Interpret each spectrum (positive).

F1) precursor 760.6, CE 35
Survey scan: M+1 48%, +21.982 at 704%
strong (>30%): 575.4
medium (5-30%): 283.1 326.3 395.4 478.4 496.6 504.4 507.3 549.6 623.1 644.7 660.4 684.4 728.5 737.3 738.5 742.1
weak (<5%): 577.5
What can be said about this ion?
Best ion formula, uncertain: C42H83NO8P+. RT = 37.5 min

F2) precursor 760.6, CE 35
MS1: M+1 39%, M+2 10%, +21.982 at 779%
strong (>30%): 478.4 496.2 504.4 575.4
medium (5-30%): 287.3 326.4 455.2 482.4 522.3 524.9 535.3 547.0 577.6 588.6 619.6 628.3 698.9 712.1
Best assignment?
Best ion formula, uncertain: C42H83NO8P+. This scan alone may not settle the call. (p = 0.83). RT = 37.7 min

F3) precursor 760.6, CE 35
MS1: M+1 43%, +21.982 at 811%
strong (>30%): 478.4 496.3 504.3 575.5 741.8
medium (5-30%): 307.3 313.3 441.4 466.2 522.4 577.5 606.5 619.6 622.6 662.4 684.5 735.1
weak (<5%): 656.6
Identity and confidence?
Best ion formula, uncertain: C42H83NO8P+. This scan alone may not settle the call. RT = 37.8 min

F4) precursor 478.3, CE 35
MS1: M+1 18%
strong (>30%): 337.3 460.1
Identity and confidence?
Best ion formula, uncertain: C23H45NO7P+. RT = 37.8 min

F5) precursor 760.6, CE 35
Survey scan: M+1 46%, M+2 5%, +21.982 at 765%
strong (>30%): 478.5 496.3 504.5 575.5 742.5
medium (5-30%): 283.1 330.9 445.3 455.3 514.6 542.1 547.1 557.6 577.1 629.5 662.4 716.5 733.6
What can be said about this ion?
Best ion formula, uncertain: C42H83NO8P+. This scan alone may not settle the call. (p = 0.83). RT = 37.8 min

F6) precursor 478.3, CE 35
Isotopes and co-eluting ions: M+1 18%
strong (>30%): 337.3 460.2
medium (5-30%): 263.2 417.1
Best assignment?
Best ion formula, uncertain: C23H45NO7P+. RT = 37.8 min

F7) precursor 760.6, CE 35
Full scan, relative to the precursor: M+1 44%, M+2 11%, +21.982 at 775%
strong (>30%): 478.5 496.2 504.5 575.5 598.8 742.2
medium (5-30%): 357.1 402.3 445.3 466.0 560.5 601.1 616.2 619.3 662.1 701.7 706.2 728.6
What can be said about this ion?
Best ion formula, uncertain: C42H83NO8P+. This scan alone may not settle the call. RT = 37.8 min

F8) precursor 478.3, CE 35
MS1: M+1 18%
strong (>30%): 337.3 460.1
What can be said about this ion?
Best ion formula, uncertain: C23H45NO7P+. This scan alone may not settle the call. RT = 37.9 min

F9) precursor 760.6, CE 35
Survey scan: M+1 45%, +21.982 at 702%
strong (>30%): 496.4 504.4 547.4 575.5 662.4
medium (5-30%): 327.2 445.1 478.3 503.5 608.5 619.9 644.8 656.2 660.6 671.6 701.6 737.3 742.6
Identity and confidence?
Best ion formula, uncertain: C42H83NO8P+. This scan alone may not settle the call. (p = 0.83). RT = 37.9 min

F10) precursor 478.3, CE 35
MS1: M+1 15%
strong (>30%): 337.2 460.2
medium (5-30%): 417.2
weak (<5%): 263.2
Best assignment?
Best ion formula, uncertain: C23H45NO7P+. This scan alone may not settle the call. RT = 37.9 min

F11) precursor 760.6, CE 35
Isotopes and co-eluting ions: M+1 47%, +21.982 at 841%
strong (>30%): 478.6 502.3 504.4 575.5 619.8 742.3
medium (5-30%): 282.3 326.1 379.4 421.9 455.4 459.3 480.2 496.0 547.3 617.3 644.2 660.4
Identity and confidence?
Best ion formula, uncertain: C42H83NO8P+. This scan alone may not settle the call. RT = 37.9 min

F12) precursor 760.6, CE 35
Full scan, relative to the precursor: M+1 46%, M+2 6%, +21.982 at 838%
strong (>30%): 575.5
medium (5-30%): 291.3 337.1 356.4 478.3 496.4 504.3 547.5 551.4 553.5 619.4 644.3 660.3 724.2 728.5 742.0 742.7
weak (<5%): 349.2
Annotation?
Best ion formula, uncertain: C42H83NO8P+. This scan alone may not settle the call. RT = 37.9 min

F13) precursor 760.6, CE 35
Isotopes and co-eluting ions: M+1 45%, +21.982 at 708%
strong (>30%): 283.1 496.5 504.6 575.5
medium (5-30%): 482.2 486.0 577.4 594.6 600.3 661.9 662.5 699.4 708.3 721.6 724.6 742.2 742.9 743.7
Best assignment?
Best ion formula, uncertain: C42H83NO8P+. This scan alone may not settle the call. (p = 0.83). RT = 38.0 min

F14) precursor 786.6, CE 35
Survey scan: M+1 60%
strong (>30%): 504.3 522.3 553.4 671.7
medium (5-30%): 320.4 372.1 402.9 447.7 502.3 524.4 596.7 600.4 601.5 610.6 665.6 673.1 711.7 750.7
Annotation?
Best ion formula, uncertain: C44H85NO8P+. RT = 38.0 min

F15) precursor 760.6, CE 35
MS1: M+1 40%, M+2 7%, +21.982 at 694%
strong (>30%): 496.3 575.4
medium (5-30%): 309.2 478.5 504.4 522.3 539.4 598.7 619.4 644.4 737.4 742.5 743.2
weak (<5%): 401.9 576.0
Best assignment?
Best ion formula, uncertain: C42H83NO8P+. RT = 38.6 min

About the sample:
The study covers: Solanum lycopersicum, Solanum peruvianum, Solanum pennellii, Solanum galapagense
Mass spectrometer: LTQ-FT (Thermo Fisher Scientific)
Sample metadata: organism: Solanum lycopersicum; cultivar: Micro-Tom; tissue: fruit
Study: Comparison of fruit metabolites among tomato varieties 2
